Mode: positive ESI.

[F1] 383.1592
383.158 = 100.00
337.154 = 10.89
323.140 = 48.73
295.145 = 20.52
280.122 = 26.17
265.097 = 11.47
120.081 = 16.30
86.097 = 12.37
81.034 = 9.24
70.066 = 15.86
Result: Neutral losses: C2H4O2 to 323.140. By mass alone: 120.081 C8H10N+, 86.097 C5H12N+, 81.034 C5H5O+, 70.066 C4H8N+. Retention time: 504 s.

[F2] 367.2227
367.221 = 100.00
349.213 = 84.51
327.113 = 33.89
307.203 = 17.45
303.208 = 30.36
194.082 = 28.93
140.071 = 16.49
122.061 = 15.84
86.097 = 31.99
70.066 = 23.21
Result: Neutral losses: H2O to 349.213, C2H4O2 to 307.203, CH2O2 + H2O to 303.208. By mass alone: 140.071 C7H10NO2+, 122.061 C7H8NO+, 86.097 C5H12N+, 70.066 C4H8N+. Retention time: 503 s.

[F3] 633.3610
280.168 = 7.93
280.136 = 9.46
279.136 = 11.21
213.124 = 100.00 = C10H17N2O3+
120.081 = 12.93 = C8H10N+
116.071 = 17.90 = C5H10NO2+
102.055 = 6.91 = C4H8NO2+
86.097 = 38.48 = C5H12N+
72.082 = 19.87 = C4H10N+
70.066 = 58.59 = C4H8N+
Result: Tentative composition C31H49N6O8+. The call may need more than this one scan. (p = 0.62). Retention time: 502 s.

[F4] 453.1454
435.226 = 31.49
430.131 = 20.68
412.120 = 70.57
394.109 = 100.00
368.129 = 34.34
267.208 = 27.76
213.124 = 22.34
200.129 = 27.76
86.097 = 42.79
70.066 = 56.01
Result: By mass alone: 86.097 C5H12N+, 70.066 C4H8N+. Retention time: 503 s.

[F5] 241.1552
225.103 = 57.67
224.129 = 49.17 = C12H18NO3+ (NH3 lost)
214.088 = 34.86
197.130 = 100.00 = C10H17N2O2+ (C2H4O lost)
196.134 = 54.25 = C11H18NO2+ (CH3NO lost)
168.066 = 37.96 = C8H10NO3+ (C4H11N lost)
144.102 = 51.22 = C7H14NO2+ (C5H7NO lost)
125.023 = 31.15 = C6H5O3+
86.097 = 73.49 = C5H12N+
72.082 = 39.21 = C4H10N+
Result: Tentative composition C12H21N2O3+. This scan alone may not settle the call. (p = 0.60). Retention time: 504 s.

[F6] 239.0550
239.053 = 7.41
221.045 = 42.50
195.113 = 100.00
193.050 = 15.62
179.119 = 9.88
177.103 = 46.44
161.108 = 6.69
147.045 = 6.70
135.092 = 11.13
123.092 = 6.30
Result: Likely formula C11H10O6 ([M+H]+, ion C11H11O6+). Much of the strong signal is not assigned to this ion. Retention time: 505 s.

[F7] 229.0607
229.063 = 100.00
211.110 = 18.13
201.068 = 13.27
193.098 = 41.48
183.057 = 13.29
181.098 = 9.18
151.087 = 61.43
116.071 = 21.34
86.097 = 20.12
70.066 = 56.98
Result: Likely formula C12H8N2O3 ([M+H]+, ion C12H9N2O3+). Retention time: 503 s.

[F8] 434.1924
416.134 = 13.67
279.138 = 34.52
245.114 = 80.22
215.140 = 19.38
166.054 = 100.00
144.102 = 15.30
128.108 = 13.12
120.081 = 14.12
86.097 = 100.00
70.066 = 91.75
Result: By mass alone: 128.108 C7H14NO+, 120.081 C8H10N+, 86.097 C5H12N+, 70.066 C4H8N+. Tentative formulas, best first: C21H28N3O7+, score 0.20. Retention time: 503 s.

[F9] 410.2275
410.228 = 100.00 = precursor
297.146 = 22.81 = C14H21N2O5+
267.135 = 28.88 = C13H19N2O4+
251.139 = 68.99 = C13H19N2O3+
245.129 = 29.35 = C14H17N2O2+
214.108 = 21.48 = C10H16NO4+
156.102 = 17.59 = C8H14NO2+
96.045 = 40.97 = C5H6NO+
86.097 = 22.45 = C5H12N+
70.066 = 17.04 = C4H8N+
Result: Tentative composition C20H32N3O6+. This scan alone may not settle the call. (p = 0.73). Retention time: 502 s.

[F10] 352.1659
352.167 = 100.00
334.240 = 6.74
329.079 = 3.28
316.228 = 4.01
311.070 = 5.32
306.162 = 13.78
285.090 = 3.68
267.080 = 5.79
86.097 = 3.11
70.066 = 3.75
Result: Likely formula C20H21N3O3 ([M+H]+, ion C20H22N3O3+). Retention time: 505 s.

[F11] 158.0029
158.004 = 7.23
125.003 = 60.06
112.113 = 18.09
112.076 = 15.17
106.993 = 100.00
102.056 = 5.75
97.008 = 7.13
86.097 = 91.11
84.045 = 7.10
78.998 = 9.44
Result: Unassigned. Retention time: 505 s.

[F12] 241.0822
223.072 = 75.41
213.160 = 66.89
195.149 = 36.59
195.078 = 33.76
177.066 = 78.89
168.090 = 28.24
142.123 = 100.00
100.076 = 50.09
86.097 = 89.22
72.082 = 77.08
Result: Neutral losses: H2O to 223.072, CH2O2 to 195.078, CH2O2 + H2O to 177.066. By mass alone: 100.076 C5H10NO+, 86.097 C5H12N+, 72.082 C4H10N+. Retention time: 504 s.

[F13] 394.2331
394.236 = 100.00 = precursor
299.198 = 51.46 = C15H27N2O4+ (C5H5NO lost)
281.150 = 27.49 = C14H21N2O4+
253.191 = 10.96 = C14H25N2O2+
235.145 = 87.55 = C13H19N2O2+
158.118 = 38.21 = C8H16NO2+
120.081 = 14.84 = C8H10N+
96.045 = 15.27 = C5H6NO+
86.097 = 21.86 = C5H12N+
70.066 = 12.13 = C4H8N+
Result: Tentative composition C20H32N3O5+. (p = 0.84). Retention time: 505 s.

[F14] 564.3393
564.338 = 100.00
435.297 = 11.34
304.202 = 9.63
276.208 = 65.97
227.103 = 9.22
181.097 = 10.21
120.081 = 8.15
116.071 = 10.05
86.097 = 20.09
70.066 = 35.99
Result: By mass alone: 120.081 C8H10N+, 116.071 C5H10NO2+, 86.097 C5H12N+, 70.066 C4H8N+. Retention time: 504 s.

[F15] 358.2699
245.187 = 7.42 = C12H25N2O3+
227.177 = 5.78 = C12H23N2O2+
200.129 = 2.94
199.181 = 49.37 = C11H23N2O+
165.103 = 7.87 = C9H13N2O+
116.071 = 3.22
100.113 = 2.73
86.097 = 100.00 = C5H12N+
72.082 = 4.11 = C4H10N+
70.066 = 7.84 = C4H8N+
Result: Likely formula C18H35N3O4 ([M+H]+, ion C18H36N3O4+). (p = 0.96). Retention time: 504 s.
Candidates for C18H35N3O4 [M+H]+, with the chance of each: Leu-leu-leu, CC(C)CC(N)C(=O)NC(CC(C)C)C(=O)NC(CC(C)C)C(=O)O, p=0.15; Ile-Ile-Ile, CCC(C)C(N)C(=O)NC(C(=O)NC(C(=O)O)C(C)CC)C(C)CC, p=0.04; not listed, p=0.81

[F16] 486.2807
486.280 = 17.05 = precursor
468.275 = 22.84
355.186 = 14.82
327.193 = 91.55 = C16H27N2O5+
311.176 = 13.83
261.160 = 15.21
233.167 = 13.53 = C14H21N2O+
214.108 = 100.00 = C10H16NO4+
86.097 = 23.62 = C5H12N+
70.066 = 28.32 = C4H8N+
Result: Likely formula C23H39N3O8 ([M+H]+, ion C23H40N3O8+). (p = 0.84). Retention time: 502 s.

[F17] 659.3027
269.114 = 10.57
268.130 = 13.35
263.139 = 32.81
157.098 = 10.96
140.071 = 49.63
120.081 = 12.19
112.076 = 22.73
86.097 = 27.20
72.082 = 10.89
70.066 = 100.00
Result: By mass alone: 157.098 C7H13N2O2+, 140.071 C7H10NO2+, 120.081 C8H10N+, 112.076 C6H10NO+, 86.097 C5H12N+, 72.082 C4H10N+, 70.066 C4H8N+. Retention time: 504 s.

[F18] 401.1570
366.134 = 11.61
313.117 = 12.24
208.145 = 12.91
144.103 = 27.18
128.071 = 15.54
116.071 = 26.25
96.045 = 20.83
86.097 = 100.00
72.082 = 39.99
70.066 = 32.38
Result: By mass alone: 144.103 C7H14NO2+, 128.071 C6H10NO2+, 116.071 C5H10NO2+, 96.045 C5H6NO+, 86.097 C5H12N+, 72.082 C4H10N+, 70.066 C4H8N+. Retention time: 503 s.

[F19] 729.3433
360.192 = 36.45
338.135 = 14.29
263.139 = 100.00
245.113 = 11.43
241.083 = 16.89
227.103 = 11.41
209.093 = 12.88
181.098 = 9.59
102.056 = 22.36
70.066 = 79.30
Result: By mass alone: 102.056 C4H8NO2+, 70.066 C4H8N+. Retention time: 505 s.

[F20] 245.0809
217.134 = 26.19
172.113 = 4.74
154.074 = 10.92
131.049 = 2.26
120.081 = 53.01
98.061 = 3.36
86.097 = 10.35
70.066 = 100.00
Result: By mass alone: 86.097 C5H12N+, 70.066 C4H8N+. Retention time: 505 s.

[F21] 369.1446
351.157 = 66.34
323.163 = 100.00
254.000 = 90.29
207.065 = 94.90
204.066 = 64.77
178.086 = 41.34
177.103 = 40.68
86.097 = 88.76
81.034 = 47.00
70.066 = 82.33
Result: By mass alone: 86.097 C5H12N+, 81.034 C5H5O+, 70.066 C4H8N+. Retention time: 502 s.

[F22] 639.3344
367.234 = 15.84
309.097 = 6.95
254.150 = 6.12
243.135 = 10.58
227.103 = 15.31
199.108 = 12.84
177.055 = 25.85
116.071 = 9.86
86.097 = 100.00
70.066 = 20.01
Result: By mass alone: 116.071 C5H10NO2+, 86.097 C5H12N+, 70.066 C4H8N+. Retention time: 505 s.

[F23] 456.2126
456.215 = 21.13 = precursor
392.218 = 30.59
384.211 = 13.12
268.166 = 13.57 = C13H22N3O3+
263.175 = 20.08
211.145 = 35.52 = C11H19N2O2+
189.124 = 10.69 = C8H17N2O3+
183.150 = 100.00 = C10H19N2O+
86.097 = 28.78 = C5H12N+
70.066 = 84.33 = C4H8N+
Result: Tentative composition C24H30N3O6+. (p = 0.56). Retention time: 503 s.

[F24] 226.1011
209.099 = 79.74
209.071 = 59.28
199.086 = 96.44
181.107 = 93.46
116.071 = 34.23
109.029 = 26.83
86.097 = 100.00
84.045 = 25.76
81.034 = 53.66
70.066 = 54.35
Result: Tentative composition C10H16N3OS+. Retention time: 504 s.

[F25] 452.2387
452.241 = 62.51 = precursor
434.173 = 21.52
412.119 = 22.42
394.111 = 22.34
293.150 = 57.01 = C15H21N2O4+
146.082 = 43.21 = C6H12NO3+
116.071 = 21.94 = C5H10NO2+
102.056 = 28.08 = C4H8NO2+
86.097 = 100.00 = C5H12N+
70.066 = 81.23 = C4H8N+
Result: Tentative composition C22H34N3O7+. (p = 0.53). Retention time: 503 s.

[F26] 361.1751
361.179 = 100.00 = precursor
315.133 = 14.79
297.128 = 16.82
273.124 = 34.79 = C15H17N2O3+ (C4H8O2 lost)
264.143 = 64.79
263.140 = 26.37 = C14H19N2O3+ (C5H6O2 lost)
168.066 = 14.98 = C8H10NO3+
86.097 = 14.07 = C5H12N+
72.082 = 12.59 = C4H10N+
70.066 = 67.82 = C4H8N+
Result: Tentative composition C19H25N2O5+. Another ion of the same compound would help confirm this. (p = 0.52). Retention time: 503 s.

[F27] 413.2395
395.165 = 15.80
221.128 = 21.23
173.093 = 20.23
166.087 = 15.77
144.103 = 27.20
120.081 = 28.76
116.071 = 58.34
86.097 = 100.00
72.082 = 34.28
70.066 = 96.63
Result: By mass alone: 173.093 C7H13N2O3+, 144.103 C7H14NO2+, 120.081 C8H10N+, 116.071 C5H10NO2+, 86.097 C5H12N+, 72.082 C4H10N+, 70.066 C4H8N+. Retention time: 502 s.

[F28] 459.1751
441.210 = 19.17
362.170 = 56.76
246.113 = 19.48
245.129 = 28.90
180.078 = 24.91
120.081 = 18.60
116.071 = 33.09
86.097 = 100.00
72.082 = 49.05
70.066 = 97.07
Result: By mass alone: 120.081 C8H10N+, 116.071 C5H10NO2+, 86.097 C5H12N+, 72.082 C4H10N+, 70.066 C4H8N+. Retention time: 505 s.

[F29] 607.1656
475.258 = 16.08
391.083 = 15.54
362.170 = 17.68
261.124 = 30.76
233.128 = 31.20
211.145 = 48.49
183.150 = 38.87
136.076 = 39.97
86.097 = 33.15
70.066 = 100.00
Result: By mass alone: 136.076 C8H10NO+, 86.097 C5H12N+, 70.066 C4H8N+. Retention time: 505 s.

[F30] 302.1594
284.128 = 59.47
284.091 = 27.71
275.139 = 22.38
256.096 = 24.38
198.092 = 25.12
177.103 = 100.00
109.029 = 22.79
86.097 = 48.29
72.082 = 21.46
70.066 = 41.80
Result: By mass alone: 109.029 C6H5O2+, 86.097 C5H12N+, 70.066 C4H8N+. Retention time: 504 s.

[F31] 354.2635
354.264 = 100.00 = precursor
336.254 = 49.03 = C20H34NO3+ (H2O lost)
336.095 = 18.82
318.244 = 20.73 = C20H32NO2+ (2 H2O lost)
308.103 = 11.83
211.145 = 17.40
177.055 = 12.11 = C10H9O3+
116.071 = 12.75 = C5H10NO2+
86.097 = 11.59 = C5H12N+
70.066 = 16.99 = C4H8N+
Result: Tentative composition C20H36NO4+. (p = 0.72). Retention time: 505 s.

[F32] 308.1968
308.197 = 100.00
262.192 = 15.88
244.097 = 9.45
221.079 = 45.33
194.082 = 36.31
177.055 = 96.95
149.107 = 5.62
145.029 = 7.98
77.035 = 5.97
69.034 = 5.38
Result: Neutral losses: CH2O2 to 262.192. By mass alone: 149.107 C9H13N2+, 69.034 C4H5O+. Retention time: 502 s.

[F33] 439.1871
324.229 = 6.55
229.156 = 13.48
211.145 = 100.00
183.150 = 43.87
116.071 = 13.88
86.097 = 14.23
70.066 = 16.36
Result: By mass alone: 116.071 C5H10NO2+, 86.097 C5H12N+, 70.066 C4H8N+. Tentative formulas, best first: C24H27N2O6+, score 0.18. Retention time: 503 s.

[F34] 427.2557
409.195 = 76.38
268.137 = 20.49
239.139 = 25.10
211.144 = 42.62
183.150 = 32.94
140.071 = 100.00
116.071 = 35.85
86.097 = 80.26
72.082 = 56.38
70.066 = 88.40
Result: By mass alone: 140.071 C7H10NO2+, 116.071 C5H10NO2+, 86.097 C5H12N+, 72.082 C4H10N+, 70.066 C4H8N+. Retention time: 504 s.

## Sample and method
Source given for the study: cereal vinegar sediment (food)
Acquired on: Q Exactive HF-X
Extract: 80% methanol
Method: positive mode, HSS T3, Q Exactive HF-X
Material: cereal vinegar sediment
Study: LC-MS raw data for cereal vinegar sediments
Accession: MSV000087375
